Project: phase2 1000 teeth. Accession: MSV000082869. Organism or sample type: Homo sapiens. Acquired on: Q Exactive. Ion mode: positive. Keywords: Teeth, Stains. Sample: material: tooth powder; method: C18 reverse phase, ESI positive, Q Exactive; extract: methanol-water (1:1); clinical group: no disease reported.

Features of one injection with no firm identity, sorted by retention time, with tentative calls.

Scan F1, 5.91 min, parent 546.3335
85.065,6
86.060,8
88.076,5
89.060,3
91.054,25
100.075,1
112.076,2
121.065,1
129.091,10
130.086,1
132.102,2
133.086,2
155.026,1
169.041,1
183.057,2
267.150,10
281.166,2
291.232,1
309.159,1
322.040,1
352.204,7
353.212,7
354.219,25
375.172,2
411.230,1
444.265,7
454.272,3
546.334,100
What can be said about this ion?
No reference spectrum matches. Candidate ion formulas, none certain: C31H49NO5P+ (100% of fragment height). Fragments with one fitting formula: 133.086 C6H13O3+, 130.086 C6H12NO2+, 129.091 C7H13O2+, 121.065 C8H9O+, 112.076 C6H10NO+, 91.054 C7H7+, 89.060 C4H9O2+, 88.076 C4H10NO+, 86.060 C4H8NO+, 85.065 C5H9O+. Commonly read as 91.054 (benzyl or tropylium), though other structures fit.

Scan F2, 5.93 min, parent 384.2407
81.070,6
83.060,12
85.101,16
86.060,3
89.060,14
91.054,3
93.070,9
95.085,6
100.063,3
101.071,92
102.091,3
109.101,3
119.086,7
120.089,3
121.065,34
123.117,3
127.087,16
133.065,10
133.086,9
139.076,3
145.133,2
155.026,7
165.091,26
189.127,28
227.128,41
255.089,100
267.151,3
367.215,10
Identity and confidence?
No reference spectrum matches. Formula: undetermined. Mass differences fit NH3 to 367.215. Fragments with one fitting formula: 133.086 C6H13O3+, 127.087 C6H11N2O+, 121.065 C8H9O+, 119.086 C9H11+, 101.071 C4H9N2O+, 95.085 C7H11+, 93.070 C7H9+, 89.060 C4H9O2+, 85.101 C6H13+, 83.060 C4H7N2+, 81.070 C6H9+.

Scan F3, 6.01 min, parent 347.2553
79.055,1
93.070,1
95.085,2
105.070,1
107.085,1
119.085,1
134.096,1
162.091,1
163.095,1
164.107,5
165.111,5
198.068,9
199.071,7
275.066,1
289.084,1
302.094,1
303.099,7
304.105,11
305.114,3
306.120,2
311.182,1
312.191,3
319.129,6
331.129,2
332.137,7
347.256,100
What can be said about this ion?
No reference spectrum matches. Formula: undetermined. Fragments with one fitting formula: 119.085 C9H11+, 107.085 C8H11+, 105.070 C8H9+, 95.085 C7H11+, 93.070 C7H9+.

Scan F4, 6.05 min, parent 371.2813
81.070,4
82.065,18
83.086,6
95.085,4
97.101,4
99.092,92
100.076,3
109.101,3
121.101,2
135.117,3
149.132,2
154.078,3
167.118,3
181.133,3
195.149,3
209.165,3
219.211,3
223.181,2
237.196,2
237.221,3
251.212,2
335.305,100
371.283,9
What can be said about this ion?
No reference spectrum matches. Formula: undetermined. Mass differences fit HCl to 335.305. Fragments with one fitting formula: 99.092 C5H11N2+, 83.086 C6H11+, 82.065 C5H8N+.

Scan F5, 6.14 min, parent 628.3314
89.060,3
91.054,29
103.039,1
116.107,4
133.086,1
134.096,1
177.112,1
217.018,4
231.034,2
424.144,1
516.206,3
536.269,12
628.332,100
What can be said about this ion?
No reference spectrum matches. Candidate ion formulas, none certain: C31H50NO12+ (100% of fragment height). Under C31H50NO12+: fragment formulas: 536.269 C24H42NO12+, 516.206 C23H34NO12+, 231.034 C5H11O10+, 217.018 C4H9O10+, 133.086 C6H13O3+, 91.054 C7H7+, 89.060 C4H9O2+.

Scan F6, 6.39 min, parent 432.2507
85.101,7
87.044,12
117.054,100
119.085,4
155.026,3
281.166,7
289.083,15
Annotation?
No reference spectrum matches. Candidate ion formulas, none certain: C21H39NO6P+ (96% of fragment height). Fragments with one fitting formula: 117.054 C5H9O3+, 87.044 C4H7O2+, 85.101 C6H13+.

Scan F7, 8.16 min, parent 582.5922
86.096,5 [C5H12N+]
242.247,2
282.279,7 [C18H36NO+]
295.311,6 [C19H39N2+]
296.294,100 [C19H38NO+]
299.305,4 [C18H39N2O+]
313.321,79 [C19H41N2O+]
327.337,2
537.535,80 [C34H69N2O2+]
Identity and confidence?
[M+NH4]+ of C36H72N2O2; a weak lead is N-[2-(hexadecanoylamino)ethyl]octadecanamide, CCCCCCCCCCCCCCCCCC(=O)NCCNC(=O)CCCCCCCCCCCCCCC or something close to it. This scan alone may not settle the call.
Ranked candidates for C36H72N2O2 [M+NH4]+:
  N-[2-(hexadecanoylamino)ethyl]octadecanamide, CCCCCCCCCCCCCCCCCC(=O)NCCNC(=O)CCCCCCCCCCCCCCC, p=0.59
  something else, p=0.41

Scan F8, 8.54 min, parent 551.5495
81.070,3
83.085,2
85.101,2
86.096,4
89.107,4
95.085,4 [C7H11+]
97.101,2
109.101,2
239.237,3
256.262,2
282.278,5 [C18H36NO+]
295.310,5 [C19H39N2+]
296.294,100 [C19H38NO+]
299.304,5 [C18H39N2O+]
309.325,5 [C20H41N2+]
310.309,100 [C20H40NO+]
313.321,74 [C19H41N2O+]
324.326,4 [C21H42NO+]
327.336,72 [C20H43N2O+]
341.354,5
551.550,83 [C35H71N2O2+ precursor]
Annotation?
Likely formula C35H70N2O2 ([M+H]+, ion C35H71N2O2+). Likely class: Fatty Acyls.
Ranked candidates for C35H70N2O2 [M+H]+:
  N-[3-(hexadecanoylamino)propyl]hexadecanamide, CCCCCCCCCCCCCCCC(=O)NCCCNC(=O)CCCCCCCCCCCCCCC, p=0.16
  N-[2-(hexadecanoylamino)ethyl]heptadecanamide, CCCCCCCCCCCCCCCCC(=O)NCCNC(=O)CCCCCCCCCCCCCCC, p=0.08
  N-[2-(hexadecanoylamino)propyl]hexadecanamide, CCCCCCCCCCCCCCCC(=O)NCC(C)NC(=O)CCCCCCCCCCCCCCC, p=0.05
  something else, p=0.71
